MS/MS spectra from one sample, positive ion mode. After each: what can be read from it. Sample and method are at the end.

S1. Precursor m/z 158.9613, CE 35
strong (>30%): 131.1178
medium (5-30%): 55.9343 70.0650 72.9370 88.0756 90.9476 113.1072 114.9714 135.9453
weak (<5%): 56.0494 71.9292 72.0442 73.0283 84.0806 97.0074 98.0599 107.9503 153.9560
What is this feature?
Reads as iron adduct ion (FeC3H5NO3+). The spectrum may be mixed. tR 4.1 min.

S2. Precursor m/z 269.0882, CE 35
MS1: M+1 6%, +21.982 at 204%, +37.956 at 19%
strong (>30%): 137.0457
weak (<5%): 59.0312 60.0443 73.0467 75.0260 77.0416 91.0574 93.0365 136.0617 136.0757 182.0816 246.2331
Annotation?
Tentatively Inosine, O=c1nc[nH]c2c1ncn2C1OC(CO)C(O)C1O (C10H12N4O5, [M+H]+). tR 4.0 min.
Peak formulas, by exact mass: 137.0457 = C5H5N4O+
Candidates for C10H12N4O5 [M+H]+, with the chance of each: 0.63 Inosine, O=c1nc[nH]c2c1ncn2C1OC(CO)C(O)C1O | 0.09 Allopurinol riboside, OCC1OC(n2ncc3c(O)ncnc32)C(O)C1O | 0.28 not listed

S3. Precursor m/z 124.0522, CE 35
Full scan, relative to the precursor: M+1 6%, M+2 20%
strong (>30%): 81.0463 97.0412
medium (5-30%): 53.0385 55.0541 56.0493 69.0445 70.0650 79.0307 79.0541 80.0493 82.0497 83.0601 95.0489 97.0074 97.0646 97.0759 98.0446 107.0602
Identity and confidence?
Precursor loses HCN to 97.0412, HNCO to 81.0463, CH3NO to 79.0307. By mass alone: 95.0489 C6H7O+, 80.0493 C5H6N+, 79.0541 C6H7+, 69.0445 C3H5N2+, 56.0493 C3H6N+, 55.0541 C4H7+, 53.0385 C4H5+. tR 4.0 min.

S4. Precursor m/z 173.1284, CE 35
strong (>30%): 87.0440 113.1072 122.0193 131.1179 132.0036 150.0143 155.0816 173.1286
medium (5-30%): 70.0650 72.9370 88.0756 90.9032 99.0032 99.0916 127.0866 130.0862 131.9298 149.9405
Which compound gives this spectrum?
Best ion formula, uncertain: C8H17N2O2+. The call may need more than this one scan. The spectrum may be mixed. tR 4.1 min.

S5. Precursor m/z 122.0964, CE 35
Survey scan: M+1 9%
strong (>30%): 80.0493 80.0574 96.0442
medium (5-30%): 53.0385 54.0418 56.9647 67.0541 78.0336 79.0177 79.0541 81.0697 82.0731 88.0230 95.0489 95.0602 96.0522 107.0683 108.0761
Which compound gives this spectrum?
Ion formula C8H12N+; adduct and structure open. tR 4.0 min.

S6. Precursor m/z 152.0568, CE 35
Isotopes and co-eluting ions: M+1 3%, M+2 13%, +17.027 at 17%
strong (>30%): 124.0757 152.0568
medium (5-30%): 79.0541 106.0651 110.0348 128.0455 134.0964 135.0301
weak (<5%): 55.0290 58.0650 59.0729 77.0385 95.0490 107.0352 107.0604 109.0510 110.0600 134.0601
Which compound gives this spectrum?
Ion formula C5H6N5O+; adduct and structure open. tR 4.0 min.

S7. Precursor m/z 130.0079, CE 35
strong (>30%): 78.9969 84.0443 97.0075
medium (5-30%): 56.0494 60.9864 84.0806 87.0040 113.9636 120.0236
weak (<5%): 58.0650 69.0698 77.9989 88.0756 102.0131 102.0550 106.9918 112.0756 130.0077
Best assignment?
Reads as aluminium adduct ion (AlC3H5NO3+). tR 4.1 min.

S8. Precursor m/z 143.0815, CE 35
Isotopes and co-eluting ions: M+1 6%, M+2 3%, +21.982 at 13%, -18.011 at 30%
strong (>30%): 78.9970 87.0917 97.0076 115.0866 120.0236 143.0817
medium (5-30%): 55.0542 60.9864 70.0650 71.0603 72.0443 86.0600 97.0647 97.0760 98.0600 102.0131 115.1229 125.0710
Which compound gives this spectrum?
Ion formula C6H11N2O2+; adduct and structure open. tR 4.1 min.

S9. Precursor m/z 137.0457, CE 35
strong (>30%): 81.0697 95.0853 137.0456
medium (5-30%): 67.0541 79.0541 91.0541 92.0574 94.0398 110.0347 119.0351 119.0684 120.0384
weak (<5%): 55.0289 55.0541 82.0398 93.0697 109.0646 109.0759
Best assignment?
Likely Hypoxanthine, Oc1ncnc2nc[nH]c12 (C5H4N4O, [M+H]+). The spectrum may be mixed. tR 4.0 min.

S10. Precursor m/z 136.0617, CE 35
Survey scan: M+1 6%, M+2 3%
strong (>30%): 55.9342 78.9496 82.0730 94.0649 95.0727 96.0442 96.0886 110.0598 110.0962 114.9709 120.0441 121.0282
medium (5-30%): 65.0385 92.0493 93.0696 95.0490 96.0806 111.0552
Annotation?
Ion formula C5H6N5+; adduct and structure open. A better scan would help confirm this. Some main peaks are unassigned, so the spectrum may be mixed. tR 4.1 min.

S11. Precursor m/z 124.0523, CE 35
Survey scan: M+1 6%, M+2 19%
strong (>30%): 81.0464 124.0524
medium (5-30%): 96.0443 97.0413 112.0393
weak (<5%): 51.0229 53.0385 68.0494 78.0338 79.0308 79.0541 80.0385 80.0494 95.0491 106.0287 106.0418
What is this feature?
Precursor loses HCN to 97.0413, HNCO to 81.0464. By mass alone: 96.0443 C5H6NO+, 80.0494 C5H6N+, 53.0385 C4H5+. tR 4.0 min.

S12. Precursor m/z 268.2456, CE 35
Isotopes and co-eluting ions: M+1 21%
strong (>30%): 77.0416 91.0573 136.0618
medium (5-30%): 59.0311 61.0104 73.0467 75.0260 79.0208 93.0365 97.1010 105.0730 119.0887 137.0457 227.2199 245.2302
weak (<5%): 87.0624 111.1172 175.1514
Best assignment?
Unknown. tR 4.0 min.

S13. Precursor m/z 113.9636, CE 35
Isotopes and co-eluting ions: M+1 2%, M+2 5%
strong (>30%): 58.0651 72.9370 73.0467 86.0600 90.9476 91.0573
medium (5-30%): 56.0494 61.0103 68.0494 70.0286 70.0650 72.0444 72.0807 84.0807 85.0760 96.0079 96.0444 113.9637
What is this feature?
No annotation. tR 4.0 min.

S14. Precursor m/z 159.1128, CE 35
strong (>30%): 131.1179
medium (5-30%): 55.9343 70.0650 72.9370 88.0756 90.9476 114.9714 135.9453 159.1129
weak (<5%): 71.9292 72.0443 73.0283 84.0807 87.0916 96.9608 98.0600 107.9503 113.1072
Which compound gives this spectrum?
[M+H]+ of C7H14N2O2; a weak lead is 4-(2-hydroxyethyl)piperazine-1-carbaldehyde, O=CN1CCN(CCO)CC1 or something close to it. The spectrum may be mixed. tR 4.1 min.
Peak formulas, by exact mass: 159.1129 = precursor | 131.1179 = C6H15N2O+ | 113.1072 = C6H13N2+ | 98.0600 = C5H8NO+ | 88.0756 = C4H10NO+ | 84.0807 = C5H10N+ | 70.0650 = C4H8N+
Candidates for C7H14N2O2 [M+H]+, with the chance of each: 0.42 4-(2-hydroxyethyl)piperazine-1-carbaldehyde, O=CN1CCN(CCO)CC1 | 0.03 2-(2-hydroxyethyl)piperazine-1-carbaldehyde, O=CN1CCNCC1CCO | 0.55 not listed

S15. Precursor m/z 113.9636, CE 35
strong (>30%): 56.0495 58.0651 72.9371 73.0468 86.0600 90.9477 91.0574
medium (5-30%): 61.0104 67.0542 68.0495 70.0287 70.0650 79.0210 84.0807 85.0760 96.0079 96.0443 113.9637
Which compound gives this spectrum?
No annotation. tR 4.1 min.

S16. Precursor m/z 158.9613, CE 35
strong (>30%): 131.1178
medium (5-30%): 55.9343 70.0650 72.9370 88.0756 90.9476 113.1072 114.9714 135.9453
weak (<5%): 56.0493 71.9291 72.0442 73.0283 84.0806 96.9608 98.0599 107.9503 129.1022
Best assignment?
Reads as iron adduct ion (FeC3H5NO3+). The spectrum may be mixed. tR 4.0 min.

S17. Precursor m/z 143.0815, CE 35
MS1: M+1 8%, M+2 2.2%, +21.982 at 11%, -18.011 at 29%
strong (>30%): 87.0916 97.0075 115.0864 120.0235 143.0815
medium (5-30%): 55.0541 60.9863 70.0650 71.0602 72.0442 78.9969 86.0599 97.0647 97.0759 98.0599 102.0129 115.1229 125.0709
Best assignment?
Ion formula C6H11N2O2+; adduct and structure open. tR 4.0 min.

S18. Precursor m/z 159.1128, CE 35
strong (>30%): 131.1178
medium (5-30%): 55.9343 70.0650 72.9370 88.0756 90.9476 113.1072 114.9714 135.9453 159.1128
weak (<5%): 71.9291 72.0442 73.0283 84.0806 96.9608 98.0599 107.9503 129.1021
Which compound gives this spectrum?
[M+H]+ of C7H14N2O2; a weak lead is 4-(2-hydroxyethyl)piperazine-1-carbaldehyde, O=CN1CCN(CCO)CC1 or something close to it. The spectrum may be mixed. tR 4.0 min.
Peak formulas, by exact mass: 159.1128 = precursor | 131.1178 = C6H15N2O+ | 113.1072 = C6H13N2+ | 98.0599 = C5H8NO+ | 88.0756 = C4H10NO+ | 84.0806 = C5H10N+ | 70.0650 = C4H8N+
Candidates for C7H14N2O2 [M+H]+, with the chance of each: 0.42 4-(2-hydroxyethyl)piperazine-1-carbaldehyde, O=CN1CCN(CCO)CC1 | 0.03 2-(2-hydroxyethyl)piperazine-1-carbaldehyde, O=CN1CCNCC1CCO | 0.55 not listed

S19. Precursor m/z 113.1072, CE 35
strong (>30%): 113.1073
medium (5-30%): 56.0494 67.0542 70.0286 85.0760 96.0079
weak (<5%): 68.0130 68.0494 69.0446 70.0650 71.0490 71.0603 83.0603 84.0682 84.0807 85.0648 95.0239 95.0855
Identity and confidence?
Likely formula C6H12N2 ([M+H]+, ion C6H13N2+). The spectrum may be mixed. tR 4.1 min.
Peak formulas, by exact mass: 113.1073 = precursor | 85.0760 = C4H9N2+ | 84.0807 = C5H10N+ | 83.0603 = C4H7N2+ | 71.0603 = C3H7N2+ | 70.0650 = C4H8N+ | 69.0446 = C3H5N2+ | 68.0494 = C4H6N+ | 67.0542 = C5H7+ | 56.0494 = C3H6N+
Candidates for C6H12N2 [M+H]+, with the chance of each: 0.25 1,4-Diazabicyclo[2.2.2]octane, C1CN2CCN1CC2 | 0.75 not listed

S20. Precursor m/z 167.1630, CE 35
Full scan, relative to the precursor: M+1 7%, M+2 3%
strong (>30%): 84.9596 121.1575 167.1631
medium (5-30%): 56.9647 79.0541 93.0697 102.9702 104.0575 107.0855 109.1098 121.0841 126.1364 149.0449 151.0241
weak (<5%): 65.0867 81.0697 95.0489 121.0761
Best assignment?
Precursor loses CH2O2 to 121.1575. tR 4.0 min.

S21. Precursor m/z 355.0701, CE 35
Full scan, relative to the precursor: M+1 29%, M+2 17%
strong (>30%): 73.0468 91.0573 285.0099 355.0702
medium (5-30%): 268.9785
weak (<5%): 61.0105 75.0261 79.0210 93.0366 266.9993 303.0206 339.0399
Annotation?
Reads as siloxane background ion. tR 4.0 min.

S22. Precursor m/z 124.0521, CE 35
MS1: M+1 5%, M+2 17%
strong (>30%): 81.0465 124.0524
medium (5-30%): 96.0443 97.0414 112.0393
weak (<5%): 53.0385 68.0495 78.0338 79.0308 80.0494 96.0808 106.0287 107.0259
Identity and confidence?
Tentative formulas, best first: C3H11NO2P+ (48% of fragment height). Precursor loses HCN to 97.0414, HNCO to 81.0465. By mass alone: 96.0443 C5H6NO+, 80.0494 C5H6N+, 53.0385 C4H5+. tR 4.1 min.

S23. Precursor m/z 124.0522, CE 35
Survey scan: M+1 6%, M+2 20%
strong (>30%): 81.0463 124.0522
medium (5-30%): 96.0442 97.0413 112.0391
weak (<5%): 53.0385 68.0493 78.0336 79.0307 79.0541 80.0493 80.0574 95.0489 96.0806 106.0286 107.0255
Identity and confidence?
Precursor loses HCN to 97.0413, HNCO to 81.0463. By mass alone: 96.0442 C5H6NO+, 80.0493 C5H6N+, 53.0385 C4H5+. tR 4.0 min.

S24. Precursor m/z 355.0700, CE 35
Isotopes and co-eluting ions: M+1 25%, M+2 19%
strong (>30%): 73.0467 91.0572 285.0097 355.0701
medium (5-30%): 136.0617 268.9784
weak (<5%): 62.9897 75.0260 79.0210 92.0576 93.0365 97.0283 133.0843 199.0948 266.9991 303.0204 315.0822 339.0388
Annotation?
Reads as siloxane background ion. tR 4.1 min.

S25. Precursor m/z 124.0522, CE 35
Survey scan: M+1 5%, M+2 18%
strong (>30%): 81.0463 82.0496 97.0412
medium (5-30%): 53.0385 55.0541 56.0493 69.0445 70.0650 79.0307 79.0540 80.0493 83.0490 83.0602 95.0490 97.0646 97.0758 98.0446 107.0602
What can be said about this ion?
Precursor loses HCN to 97.0412, HNCO to 81.0463, CH3NO to 79.0307. By mass alone: 95.0490 C6H7O+, 83.0490 C5H7O+, 80.0493 C5H6N+, 79.0540 C6H7+, 69.0445 C3H5N2+, 56.0493 C3H6N+, 55.0541 C4H7+, 53.0385 C4H5+. tR 4.1 min.

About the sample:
Sample origin: Homo sapiens
MS platform: Thermo Orbitrap Fusion Lumos Tribrid
Material: pre-infusion CD19 CAR-T cells
Clinical group: leukemia
Method: reversed-phase positive mode
Sample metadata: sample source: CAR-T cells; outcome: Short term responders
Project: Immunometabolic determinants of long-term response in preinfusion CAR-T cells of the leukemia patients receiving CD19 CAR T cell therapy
